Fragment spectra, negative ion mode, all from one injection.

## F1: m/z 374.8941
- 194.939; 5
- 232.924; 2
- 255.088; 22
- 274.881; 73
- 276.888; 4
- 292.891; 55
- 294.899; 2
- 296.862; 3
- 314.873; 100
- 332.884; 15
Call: Likely inorganic or metal-containing ion. RT 3.5 min. CE 30.

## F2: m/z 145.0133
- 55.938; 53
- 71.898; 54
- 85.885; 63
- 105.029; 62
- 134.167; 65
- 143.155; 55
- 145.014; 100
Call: Best ion formula, uncertain: C5H5O5-. A better scan would help confirm this. The spectrum may be mixed. RT 3.5 min. CE 30.

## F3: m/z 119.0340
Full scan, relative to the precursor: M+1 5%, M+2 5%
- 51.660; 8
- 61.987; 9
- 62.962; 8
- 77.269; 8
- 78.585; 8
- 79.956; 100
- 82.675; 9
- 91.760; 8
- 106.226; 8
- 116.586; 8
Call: Best ion formula, uncertain: C4H7O4-. A better scan would help confirm this. Much of the strong signal is not assigned to this ion. RT 4.1 min. CE 30.

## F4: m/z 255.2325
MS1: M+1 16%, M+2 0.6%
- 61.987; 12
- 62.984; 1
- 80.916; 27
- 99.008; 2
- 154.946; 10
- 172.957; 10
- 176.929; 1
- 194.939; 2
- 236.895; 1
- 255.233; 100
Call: Best ion formula, uncertain: C16H31O2-. The call may need more than this one scan. RT 4.8 min. CE 30.

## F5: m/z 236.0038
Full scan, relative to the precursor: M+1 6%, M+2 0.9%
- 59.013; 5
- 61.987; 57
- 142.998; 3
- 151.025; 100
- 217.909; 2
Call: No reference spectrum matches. Formula candidates: C7H10NO4S2- (93% of fragment height). RT 4.0 min. CE 30.

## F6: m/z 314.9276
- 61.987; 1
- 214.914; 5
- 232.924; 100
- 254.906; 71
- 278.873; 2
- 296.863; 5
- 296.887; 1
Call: Likely inorganic or metal-containing ion. RT 4.4 min. CE 30.

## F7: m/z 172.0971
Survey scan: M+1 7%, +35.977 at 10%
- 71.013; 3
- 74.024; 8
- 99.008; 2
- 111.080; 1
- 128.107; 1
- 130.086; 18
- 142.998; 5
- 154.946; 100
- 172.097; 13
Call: Likely formula C8H15NO3 ([M-H]-, ion C8H14NO3-). Much of the strong signal is not assigned to this ion. RT 4.4 min. CE 30.

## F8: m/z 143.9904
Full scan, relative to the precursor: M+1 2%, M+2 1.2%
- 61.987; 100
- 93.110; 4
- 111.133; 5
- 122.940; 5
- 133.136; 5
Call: Likely inorganic or metal-containing ion. RT 3.4 min. CE 30.

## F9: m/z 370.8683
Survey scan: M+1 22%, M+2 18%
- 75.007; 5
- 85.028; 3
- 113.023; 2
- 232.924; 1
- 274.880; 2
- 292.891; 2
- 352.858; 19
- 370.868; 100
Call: Likely inorganic or metal-containing ion. A better scan would help confirm this. RT 3.4 min. CE 30.

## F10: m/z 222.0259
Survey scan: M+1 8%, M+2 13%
- 59.013; 2
- 61.987; 1
- 84.044; 1
- 92.925; 1
- 92.983; 100 C2H5S2-
- 141.016; 1
- 159.886; 2
- 222.026; 2 C7H12NO3S2- precursor
Call: Tentatively 2-acetamido-3-(methylsulfanylmethylsulfanyl)propanoic acid, CSCSCC(NC(C)=O)C(=O)O or a related isomer (C7H13NO3S2, [M-H]-). Likely class: Carboxylic acids and derivatives. RT 3.6 min. CE 30.
Chance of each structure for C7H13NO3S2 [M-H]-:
- 0.28 2-acetamido-3-(methylsulfanylmethylsulfanyl)propanoic acid, CSCSCC(NC(C)=O)C(=O)O
- 0.72 something else

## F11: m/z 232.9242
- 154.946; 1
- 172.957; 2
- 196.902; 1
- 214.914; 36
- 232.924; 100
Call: Likely inorganic or metal-containing ion. RT 3.5 min. CE 30.

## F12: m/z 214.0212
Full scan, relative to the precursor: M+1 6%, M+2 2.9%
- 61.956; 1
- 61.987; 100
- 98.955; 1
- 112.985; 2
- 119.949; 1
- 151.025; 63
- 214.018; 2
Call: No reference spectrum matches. Formula candidates: C5H12NO4S2- (79% of fragment height). RT 3.9 min. CE 30.

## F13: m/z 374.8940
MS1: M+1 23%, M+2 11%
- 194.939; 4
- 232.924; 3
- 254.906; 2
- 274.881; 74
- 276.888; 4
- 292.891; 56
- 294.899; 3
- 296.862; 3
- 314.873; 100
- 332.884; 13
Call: Likely inorganic or metal-containing ion. RT 4.2 min. CE 30.

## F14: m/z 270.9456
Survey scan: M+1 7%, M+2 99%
- 78.873; 2
- 78.918; 100 Br-
Call: Best ion formula, uncertain: C6H8BrO7-. RT 4.8 min. CE 30.
Chance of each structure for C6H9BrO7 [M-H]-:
- 0.41 6-bromo-2,3,4,5-tetrahydroxy-6-oxohexanoic acid, O=C(O)C(O)C(O)C(O)C(O)C(=O)Br
- 0.59 something else

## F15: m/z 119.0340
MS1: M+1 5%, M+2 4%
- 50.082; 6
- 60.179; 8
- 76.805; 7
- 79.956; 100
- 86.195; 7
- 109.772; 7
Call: Best ion formula, uncertain: C4H7O4-. A better scan would help confirm this. Much of the strong signal is not assigned to this ion. RT 3.8 min. CE 30.

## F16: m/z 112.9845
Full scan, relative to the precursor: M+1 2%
- 68.995; 100 CF3-
- 85.029; 1
- 112.985; 8 C2F3O2- precursor
Call: Tentatively Trifluoroacetic acid, O=C(O)C(F)(F)F (C2HF3O2, [M-H]-). Likely class: Carboxylic acids and derivatives. RT 3.4 min. CE 30.
Chance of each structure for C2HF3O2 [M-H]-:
- 0.65 Trifluoroacetic acid, O=C(O)C(F)(F)F
- 0.35 something else

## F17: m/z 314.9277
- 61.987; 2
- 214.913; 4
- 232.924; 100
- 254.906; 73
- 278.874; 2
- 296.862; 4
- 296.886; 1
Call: Likely inorganic or metal-containing ion. RT 3.7 min. CE 30.

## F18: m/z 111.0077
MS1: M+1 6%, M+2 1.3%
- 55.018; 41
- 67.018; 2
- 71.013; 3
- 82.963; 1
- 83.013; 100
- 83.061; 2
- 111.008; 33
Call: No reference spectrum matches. No confident formula. Precursor loses CO to 83.013. RT 5.0 min. CE 30.

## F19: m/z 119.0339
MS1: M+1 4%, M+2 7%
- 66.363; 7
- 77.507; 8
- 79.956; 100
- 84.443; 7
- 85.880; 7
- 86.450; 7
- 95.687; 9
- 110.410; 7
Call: Best ion formula, uncertain: C4H7O4-. A better scan would help confirm this. Much of the strong signal is not assigned to this ion. RT 4.4 min. CE 30.

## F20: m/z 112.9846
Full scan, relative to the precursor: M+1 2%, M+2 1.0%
- 68.958; 1
- 68.995; 100 CF3-
- 112.984; 7 C2F3O2- precursor
Call: [M-H]- of C2HF3O2, probably Trifluoroacetic acid, O=C(O)C(F)(F)F. Likely class: Carboxylic acids and derivatives. A better scan would help confirm this. RT 3.9 min. CE 30.
Chance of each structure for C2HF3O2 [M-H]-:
- 0.77 Trifluoroacetic acid, O=C(O)C(F)(F)F
- 0.23 something else

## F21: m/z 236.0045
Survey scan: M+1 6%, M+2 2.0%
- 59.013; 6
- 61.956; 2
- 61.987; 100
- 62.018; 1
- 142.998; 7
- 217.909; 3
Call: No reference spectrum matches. Formula candidates: C6H6NO9- (78% of fragment height); C7H10NO4S2- (84% of fragment height). Under C6H6NO9-: assigned ions: 142.998 C5H3O5-, 59.013 C2H3O2-. RT 5.0 min. CE 30.

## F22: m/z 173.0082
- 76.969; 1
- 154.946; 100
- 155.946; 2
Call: Best ion formula, uncertain: C5H2N4NaO2-. This ion alone may not settle the call. Much of the strong signal is not assigned to this ion. The spectrum may be mixed. RT 3.5 min. CE 30.

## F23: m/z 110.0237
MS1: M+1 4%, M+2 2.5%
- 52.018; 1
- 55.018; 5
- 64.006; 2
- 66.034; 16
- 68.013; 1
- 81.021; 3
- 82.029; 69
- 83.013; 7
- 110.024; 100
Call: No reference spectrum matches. No confident formula. Precursor loses CO to 82.029, CO2 to 66.034. RT 3.3 min. CE 30.

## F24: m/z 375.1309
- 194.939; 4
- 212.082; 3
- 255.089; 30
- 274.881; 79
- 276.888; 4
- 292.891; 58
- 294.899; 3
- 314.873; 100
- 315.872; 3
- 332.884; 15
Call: Ion formula C17H19N4O6-; adduct and structure open. Much of the strong signal is not assigned to this ion. The spectrum may be mixed. RT 3.5 min. CE 30.

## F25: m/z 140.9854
- 59.013; 36 C2H3O2-
- 86.003; 1
- 96.959; 30 HO4S-
- 140.985; 100 C2H5O5S- precursor
Call: Best ion formula, uncertain: C2H5O5S-. A better scan would help confirm this. The spectrum may be mixed. RT 3.6 min. CE 30.

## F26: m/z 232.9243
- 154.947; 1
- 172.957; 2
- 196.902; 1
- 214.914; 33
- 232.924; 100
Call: Likely inorganic or metal-containing ion. RT 4.3 min. CE 30.

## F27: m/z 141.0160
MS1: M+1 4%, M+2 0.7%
- 52.908; 4
- 59.013; 100 C2H3O2-
- 86.032; 3
- 92.973; 4
- 116.109; 4
- 121.103; 4
- 141.020; 35
Call: Best ion formula, uncertain: C4H6NaO4-. This ion alone may not settle the call. RT 4.3 min. CE 30.

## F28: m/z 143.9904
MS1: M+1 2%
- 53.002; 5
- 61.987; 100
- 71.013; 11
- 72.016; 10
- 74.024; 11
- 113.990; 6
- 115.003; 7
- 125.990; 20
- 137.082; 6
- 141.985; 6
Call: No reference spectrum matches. No confident formula. RT 5.0 min. CE 30.

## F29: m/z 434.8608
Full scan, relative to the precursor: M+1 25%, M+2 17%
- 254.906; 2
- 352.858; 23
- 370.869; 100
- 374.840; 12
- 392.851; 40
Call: Likely inorganic or metal-containing ion. RT 4.2 min. CE 30.

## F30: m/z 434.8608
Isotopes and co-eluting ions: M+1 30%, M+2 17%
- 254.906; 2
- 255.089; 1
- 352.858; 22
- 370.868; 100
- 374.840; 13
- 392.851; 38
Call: Likely inorganic or metal-containing ion. RT 3.6 min. CE 30.

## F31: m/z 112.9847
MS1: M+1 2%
- 68.995; 100 CF3-
- 107.280; 1
- 112.984; 7 C2F3O2- precursor
Call: [M-H]- of C2HF3O2, probably Trifluoroacetic acid, O=C(O)C(F)(F)F. Likely class: Carboxylic acids and derivatives. A better scan would help confirm this. RT 4.0 min. CE 30.
Chance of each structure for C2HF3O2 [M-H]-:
- 0.77 Trifluoroacetic acid, O=C(O)C(F)(F)F
- 0.23 something else

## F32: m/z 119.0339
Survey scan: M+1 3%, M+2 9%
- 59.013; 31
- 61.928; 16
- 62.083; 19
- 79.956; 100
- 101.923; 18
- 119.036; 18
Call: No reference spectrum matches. No confident formula. Precursor loses C2H4O2 to 59.013. RT 4.3 min. CE 30.

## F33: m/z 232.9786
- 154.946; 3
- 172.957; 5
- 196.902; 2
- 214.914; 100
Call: Likely inorganic or metal-containing ion. The spectrum may be mixed. RT 3.5 min. CE 30.

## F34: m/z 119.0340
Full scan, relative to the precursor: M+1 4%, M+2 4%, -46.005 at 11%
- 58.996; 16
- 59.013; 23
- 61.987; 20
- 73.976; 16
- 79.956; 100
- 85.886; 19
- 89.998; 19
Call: Best ion formula, uncertain: C4H7O4-. A better scan would help confirm this. RT 5.0 min. CE 30.

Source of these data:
Species: Mus musculus
MS platform: Thermo Q Exactive HF-X Orbitrap
Extract: acetonitrile/methanol/water 4/4/2
Material: Liver
Treatment: fed (control)
Method: HILIC negative mode
Genotype: wild type
Project: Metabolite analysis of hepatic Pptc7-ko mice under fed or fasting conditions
